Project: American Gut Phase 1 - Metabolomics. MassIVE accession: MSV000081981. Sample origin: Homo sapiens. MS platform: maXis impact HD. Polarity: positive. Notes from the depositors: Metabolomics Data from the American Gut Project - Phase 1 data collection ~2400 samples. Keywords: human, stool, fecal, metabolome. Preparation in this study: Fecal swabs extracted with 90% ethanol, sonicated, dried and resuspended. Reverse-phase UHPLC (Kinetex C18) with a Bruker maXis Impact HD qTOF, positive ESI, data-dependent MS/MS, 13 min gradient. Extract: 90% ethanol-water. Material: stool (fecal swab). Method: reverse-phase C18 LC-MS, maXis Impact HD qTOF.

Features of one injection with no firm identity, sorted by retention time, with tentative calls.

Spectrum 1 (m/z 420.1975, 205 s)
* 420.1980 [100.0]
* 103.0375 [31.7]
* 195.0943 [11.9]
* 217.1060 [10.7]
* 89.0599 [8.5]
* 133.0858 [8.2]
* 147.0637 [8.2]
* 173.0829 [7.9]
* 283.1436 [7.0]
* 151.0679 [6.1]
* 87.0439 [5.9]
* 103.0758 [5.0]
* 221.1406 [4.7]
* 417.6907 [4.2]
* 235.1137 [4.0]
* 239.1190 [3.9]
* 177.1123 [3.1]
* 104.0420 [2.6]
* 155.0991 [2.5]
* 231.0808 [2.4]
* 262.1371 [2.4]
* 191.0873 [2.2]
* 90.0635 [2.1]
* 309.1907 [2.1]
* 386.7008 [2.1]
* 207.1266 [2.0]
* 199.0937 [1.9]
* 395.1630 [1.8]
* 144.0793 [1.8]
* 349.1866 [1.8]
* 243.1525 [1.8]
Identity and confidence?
Tentative composition C20H31NNaO7+. Another ion of the same compound would help confirm this.

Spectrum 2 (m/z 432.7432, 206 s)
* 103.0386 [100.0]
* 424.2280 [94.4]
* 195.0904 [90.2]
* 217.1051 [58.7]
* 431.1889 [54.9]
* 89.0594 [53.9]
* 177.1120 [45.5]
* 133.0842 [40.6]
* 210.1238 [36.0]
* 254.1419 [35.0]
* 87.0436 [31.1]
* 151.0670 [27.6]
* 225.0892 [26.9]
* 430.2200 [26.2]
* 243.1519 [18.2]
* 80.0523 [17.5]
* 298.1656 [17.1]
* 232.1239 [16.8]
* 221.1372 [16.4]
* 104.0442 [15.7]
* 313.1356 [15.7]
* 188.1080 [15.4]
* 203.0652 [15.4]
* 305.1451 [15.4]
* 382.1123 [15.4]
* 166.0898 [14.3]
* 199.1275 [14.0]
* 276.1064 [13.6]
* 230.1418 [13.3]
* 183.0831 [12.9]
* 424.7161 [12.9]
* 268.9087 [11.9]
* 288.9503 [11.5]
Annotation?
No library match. No formula scored well. Low-mass fragments fit 103.0386 C4H7O3+, 89.0594 C4H9O2+, 87.0436 C4H7O2+. Commonly read as 89.0594 (polyethylene glycol unit), though other structures fit.

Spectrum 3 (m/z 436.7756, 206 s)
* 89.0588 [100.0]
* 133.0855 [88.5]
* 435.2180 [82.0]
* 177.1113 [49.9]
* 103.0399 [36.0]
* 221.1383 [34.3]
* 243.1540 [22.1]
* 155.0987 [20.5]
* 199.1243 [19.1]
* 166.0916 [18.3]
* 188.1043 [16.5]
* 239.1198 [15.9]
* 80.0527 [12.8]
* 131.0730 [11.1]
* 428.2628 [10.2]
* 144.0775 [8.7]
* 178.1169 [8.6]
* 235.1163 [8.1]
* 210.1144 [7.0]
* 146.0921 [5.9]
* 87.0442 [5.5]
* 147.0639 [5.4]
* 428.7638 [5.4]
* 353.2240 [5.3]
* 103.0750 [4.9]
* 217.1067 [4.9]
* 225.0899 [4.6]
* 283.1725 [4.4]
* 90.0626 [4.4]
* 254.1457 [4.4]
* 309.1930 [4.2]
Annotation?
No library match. No formula scored well. Low-mass fragments fit 89.0588 C4H9O2+, 87.0442 C4H7O2+. Commonly read as 89.0588 (polyethylene glycol unit), though other structures fit.

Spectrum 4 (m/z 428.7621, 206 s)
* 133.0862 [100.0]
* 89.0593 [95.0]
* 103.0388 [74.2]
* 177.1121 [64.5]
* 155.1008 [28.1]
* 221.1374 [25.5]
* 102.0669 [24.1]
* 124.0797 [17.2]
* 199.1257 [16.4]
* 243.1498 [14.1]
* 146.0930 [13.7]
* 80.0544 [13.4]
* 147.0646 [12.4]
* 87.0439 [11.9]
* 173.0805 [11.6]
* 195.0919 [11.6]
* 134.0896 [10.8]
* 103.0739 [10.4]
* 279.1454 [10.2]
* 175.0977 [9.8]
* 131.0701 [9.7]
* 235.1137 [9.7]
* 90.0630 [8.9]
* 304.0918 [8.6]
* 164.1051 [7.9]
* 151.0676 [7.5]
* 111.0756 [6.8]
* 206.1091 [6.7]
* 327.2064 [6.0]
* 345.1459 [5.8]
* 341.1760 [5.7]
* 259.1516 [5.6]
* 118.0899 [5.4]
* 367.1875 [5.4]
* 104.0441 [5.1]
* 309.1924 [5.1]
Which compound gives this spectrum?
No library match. No formula scored well. Low-mass fragments fit 133.0862 C6H13O3+, 103.0388 C4H7O3+, 89.0593 C4H9O2+, 87.0439 C4H7O2+. Commonly read as 133.0862 (polyethylene glycol unit), 89.0593 (polyethylene glycol unit), though other structures fit.

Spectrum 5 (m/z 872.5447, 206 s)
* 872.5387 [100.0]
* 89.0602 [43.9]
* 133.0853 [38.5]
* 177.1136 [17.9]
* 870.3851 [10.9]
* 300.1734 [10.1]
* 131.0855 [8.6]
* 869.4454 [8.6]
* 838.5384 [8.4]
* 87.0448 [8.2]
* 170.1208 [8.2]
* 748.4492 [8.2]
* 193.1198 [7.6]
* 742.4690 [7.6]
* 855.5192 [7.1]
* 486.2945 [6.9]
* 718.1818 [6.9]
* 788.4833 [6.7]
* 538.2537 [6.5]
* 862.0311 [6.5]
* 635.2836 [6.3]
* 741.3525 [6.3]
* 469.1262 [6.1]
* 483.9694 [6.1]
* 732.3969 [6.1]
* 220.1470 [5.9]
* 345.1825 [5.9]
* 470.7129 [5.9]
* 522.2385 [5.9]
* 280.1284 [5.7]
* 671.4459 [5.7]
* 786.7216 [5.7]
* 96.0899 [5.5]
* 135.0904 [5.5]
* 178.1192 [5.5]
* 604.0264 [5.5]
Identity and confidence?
Tentative composition C38H82NO20+. A better scan would help confirm this.

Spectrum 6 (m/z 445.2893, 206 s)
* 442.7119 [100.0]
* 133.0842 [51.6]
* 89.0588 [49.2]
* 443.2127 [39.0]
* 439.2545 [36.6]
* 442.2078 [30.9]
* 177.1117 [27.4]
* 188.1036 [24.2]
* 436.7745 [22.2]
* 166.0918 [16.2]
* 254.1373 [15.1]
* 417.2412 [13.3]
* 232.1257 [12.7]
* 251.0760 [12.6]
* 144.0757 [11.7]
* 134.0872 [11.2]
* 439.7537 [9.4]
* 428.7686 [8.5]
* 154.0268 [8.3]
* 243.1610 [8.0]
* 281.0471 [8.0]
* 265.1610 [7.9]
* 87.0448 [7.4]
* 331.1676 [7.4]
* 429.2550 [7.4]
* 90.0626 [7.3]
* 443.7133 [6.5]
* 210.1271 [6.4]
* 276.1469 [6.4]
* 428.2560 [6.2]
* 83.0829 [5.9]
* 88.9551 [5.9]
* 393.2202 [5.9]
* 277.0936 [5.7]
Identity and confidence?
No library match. No formula scored well. Low-mass fragments fit 144.0757 C5H10N3O2+, 89.0588 C4H9O2+, 87.0448 C4H7O2+. Commonly read as 89.0588 (polyethylene glycol unit), though other structures fit.

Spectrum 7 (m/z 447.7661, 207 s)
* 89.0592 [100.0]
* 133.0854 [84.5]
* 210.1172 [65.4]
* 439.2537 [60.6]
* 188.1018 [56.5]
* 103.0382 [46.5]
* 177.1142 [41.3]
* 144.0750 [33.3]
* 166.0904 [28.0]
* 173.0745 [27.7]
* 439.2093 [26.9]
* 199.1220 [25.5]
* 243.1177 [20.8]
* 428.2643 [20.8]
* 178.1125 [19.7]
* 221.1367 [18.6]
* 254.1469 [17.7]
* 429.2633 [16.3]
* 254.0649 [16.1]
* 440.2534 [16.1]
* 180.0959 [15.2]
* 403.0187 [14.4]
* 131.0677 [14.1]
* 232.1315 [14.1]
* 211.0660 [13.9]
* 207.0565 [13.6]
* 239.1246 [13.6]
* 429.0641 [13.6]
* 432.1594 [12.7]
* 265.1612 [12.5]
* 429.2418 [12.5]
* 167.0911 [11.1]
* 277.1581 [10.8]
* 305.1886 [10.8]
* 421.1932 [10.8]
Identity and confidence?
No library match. No formula scored well. Low-mass fragments fit 103.0382 C4H7O3+, 89.0592 C4H9O2+. Commonly read as 89.0592 (polyethylene glycol unit), though other structures fit.

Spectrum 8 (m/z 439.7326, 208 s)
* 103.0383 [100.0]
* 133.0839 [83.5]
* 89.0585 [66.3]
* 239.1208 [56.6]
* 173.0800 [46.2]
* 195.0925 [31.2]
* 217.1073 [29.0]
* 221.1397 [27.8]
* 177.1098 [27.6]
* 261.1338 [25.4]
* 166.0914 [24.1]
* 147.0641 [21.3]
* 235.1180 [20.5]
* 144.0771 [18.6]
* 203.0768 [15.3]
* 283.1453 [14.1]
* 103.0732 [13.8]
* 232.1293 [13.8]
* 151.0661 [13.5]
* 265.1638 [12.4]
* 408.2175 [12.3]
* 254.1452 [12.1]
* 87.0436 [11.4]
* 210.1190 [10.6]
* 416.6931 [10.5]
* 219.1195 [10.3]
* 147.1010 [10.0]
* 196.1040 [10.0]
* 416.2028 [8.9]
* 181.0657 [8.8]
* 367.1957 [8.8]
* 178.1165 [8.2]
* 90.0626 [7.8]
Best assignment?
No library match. No formula scored well. Low-mass fragments fit 103.0383 C4H7O3+, 87.0436 C4H7O2+.
